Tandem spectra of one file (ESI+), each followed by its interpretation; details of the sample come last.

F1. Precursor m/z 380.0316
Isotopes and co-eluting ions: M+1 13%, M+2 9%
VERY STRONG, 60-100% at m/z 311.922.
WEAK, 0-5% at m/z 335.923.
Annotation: Reads as inorganic or metal-containing ion. A better scan would help confirm this. Observed at 513 s. Energy setting: 35.

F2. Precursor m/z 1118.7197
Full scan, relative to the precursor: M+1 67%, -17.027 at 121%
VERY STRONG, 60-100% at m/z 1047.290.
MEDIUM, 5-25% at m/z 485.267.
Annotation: Tentative composition C60H96N9O11+. Another ion of the same compound would help confirm this. Some main peaks are unassigned, so the spectrum may be mixed. Observed at 514 s. Energy setting: 35.

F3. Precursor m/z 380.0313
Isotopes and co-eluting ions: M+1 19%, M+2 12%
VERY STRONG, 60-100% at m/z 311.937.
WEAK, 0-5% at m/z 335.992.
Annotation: Reads as inorganic or metal-containing ion. A better scan would help confirm this. Observed at 515 s. Energy setting: 35.

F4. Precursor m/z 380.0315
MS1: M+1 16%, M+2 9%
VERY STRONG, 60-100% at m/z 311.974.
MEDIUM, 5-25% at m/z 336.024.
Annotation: Reads as inorganic or metal-containing ion. A better scan would help confirm this. Observed at 517 s. Energy setting: 35.

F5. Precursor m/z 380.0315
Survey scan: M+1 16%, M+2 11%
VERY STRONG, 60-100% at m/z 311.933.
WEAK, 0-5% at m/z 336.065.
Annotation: Reads as inorganic or metal-containing ion. A better scan would help confirm this. Observed at 519 s. Energy setting: 35.

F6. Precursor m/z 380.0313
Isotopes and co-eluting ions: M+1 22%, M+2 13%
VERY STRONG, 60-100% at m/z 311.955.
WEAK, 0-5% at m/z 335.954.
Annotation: Reads as inorganic or metal-containing ion. A better scan would help confirm this. Observed at 520 s. Energy setting: 35.

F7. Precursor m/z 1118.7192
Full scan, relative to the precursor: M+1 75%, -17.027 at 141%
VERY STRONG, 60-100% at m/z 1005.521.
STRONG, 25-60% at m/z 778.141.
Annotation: The ion is C60H96N9O11+. Another ion of the same compound would help confirm this. Some main peaks are unassigned, so the spectrum may be mixed. Observed at 521 s. Energy setting: 35.

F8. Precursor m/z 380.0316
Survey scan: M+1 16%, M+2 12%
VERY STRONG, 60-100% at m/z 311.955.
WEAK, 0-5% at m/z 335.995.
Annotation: Reads as inorganic or metal-containing ion. A better scan would help confirm this. Observed at 523 s. Energy setting: 35.

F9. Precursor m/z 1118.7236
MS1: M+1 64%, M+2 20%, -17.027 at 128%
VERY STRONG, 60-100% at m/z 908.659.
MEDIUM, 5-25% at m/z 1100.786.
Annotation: Tentative composition C60H96N9O11+. Another ion of the same compound would help confirm this. Observed at 523 s. Energy setting: 35.

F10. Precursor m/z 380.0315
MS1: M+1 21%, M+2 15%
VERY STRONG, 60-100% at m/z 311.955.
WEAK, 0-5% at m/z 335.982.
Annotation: Reads as inorganic or metal-containing ion. A better scan would help confirm this. Observed at 525 s. Energy setting: 35.

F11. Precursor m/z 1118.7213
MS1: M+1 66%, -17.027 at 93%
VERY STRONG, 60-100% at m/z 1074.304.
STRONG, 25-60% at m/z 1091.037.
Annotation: Tentative composition C60H96N9O11+. Another ion of the same compound would help confirm this. Some main peaks are unassigned, so the spectrum may be mixed. Observed at 526 s. Energy setting: 35.

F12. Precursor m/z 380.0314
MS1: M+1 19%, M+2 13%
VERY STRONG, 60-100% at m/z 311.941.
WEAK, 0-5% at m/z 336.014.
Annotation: Reads as inorganic or metal-containing ion. A better scan would help confirm this. Observed at 527 s. Energy setting: 35.

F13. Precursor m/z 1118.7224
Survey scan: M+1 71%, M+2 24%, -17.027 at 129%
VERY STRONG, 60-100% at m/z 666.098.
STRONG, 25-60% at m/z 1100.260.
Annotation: Tentative composition C60H96N9O11+. Another ion of the same compound would help confirm this. Some main peaks are unassigned, so the spectrum may be mixed. Observed at 527 s. Energy setting: 35.

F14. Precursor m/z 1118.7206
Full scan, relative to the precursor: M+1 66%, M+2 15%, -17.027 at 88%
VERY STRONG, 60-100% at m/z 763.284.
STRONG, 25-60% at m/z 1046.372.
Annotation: Tentative composition C60H96N9O11+. Another ion of the same compound would help confirm this. Some main peaks are unassigned, so the spectrum may be mixed. Observed at 533 s. Energy setting: 35.

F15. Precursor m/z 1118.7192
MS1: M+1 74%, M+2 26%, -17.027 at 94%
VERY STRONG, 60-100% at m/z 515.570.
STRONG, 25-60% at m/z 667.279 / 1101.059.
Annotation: Tentative composition C60H96N9O11+. Another ion of the same compound would help confirm this. Some main peaks are unassigned, so the spectrum may be mixed. Observed at 543 s. Energy setting: 35.

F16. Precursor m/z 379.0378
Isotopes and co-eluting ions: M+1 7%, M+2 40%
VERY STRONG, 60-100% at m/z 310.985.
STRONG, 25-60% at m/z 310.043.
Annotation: Reads as inorganic or metal-containing ion. A better scan would help confirm this. Observed at 544 s. Energy setting: 35.

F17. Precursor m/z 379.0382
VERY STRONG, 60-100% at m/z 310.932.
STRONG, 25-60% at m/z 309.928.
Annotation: Reads as inorganic or metal-containing ion. A better scan would help confirm this. Observed at 550 s. Energy setting: 35.

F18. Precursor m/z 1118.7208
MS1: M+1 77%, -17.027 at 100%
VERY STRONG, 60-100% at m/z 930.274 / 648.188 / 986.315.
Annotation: Tentative composition C60H96N9O11+. Another ion of the same compound would help confirm this. Some main peaks are unassigned, so the spectrum may be mixed. Observed at 551 s. Energy setting: 35.

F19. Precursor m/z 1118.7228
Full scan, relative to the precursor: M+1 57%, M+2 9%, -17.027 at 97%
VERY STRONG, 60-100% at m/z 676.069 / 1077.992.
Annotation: Tentative composition C60H96N9O11+. Another ion of the same compound would help confirm this. Some main peaks are unassigned, so the spectrum may be mixed. Observed at 556 s. Energy setting: 35.

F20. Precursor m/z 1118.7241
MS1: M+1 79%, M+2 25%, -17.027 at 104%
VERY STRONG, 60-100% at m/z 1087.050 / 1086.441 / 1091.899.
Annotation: Tentative composition C60H96N9O11+. Another ion of the same compound would help confirm this. Some main peaks are unassigned, so the spectrum may be mixed. Observed at 558 s. Energy setting: 35.

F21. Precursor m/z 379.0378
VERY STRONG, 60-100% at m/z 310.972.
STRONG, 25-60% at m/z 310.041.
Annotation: Reads as inorganic or metal-containing ion. A better scan would help confirm this. Observed at 558 s. Energy setting: 35.

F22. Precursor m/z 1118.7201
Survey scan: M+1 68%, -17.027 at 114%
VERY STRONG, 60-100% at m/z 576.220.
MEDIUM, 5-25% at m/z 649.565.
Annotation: Tentative composition C60H96N9O11+. Another ion of the same compound would help confirm this. Some main peaks are unassigned, so the spectrum may be mixed. Observed at 561 s. Energy setting: 35.

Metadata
Source given for the study: Brassica oleracea var. capitata
MS platform: LTQ-FT (Thermo Fisher Scientific)
Sample: organism: Brassica oleracea var. capitata; tissue: leaf; cultivar: Satsuki Jouou
Dataset: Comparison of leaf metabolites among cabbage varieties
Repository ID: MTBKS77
